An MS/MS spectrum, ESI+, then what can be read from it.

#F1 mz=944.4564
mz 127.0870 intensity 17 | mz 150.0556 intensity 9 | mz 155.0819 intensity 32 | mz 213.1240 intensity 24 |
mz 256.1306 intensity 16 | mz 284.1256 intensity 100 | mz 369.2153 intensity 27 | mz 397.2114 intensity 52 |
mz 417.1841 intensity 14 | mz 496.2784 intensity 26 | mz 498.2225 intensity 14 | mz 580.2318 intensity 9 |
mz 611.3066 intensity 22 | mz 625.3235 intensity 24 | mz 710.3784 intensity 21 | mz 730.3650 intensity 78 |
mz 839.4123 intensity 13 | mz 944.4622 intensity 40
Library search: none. No formula scored well. Fragments with one fitting formula: 155.0819 C7H11N2O2+, 127.0870 C6H11N2O+. Retention 219 s.

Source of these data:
Sample origin: Burkholderia
MS platform: Orbitrap ID-X
Sample metadata: extract: XAD resin; method: Orbitrap ID-X LC-MS/MS
Study: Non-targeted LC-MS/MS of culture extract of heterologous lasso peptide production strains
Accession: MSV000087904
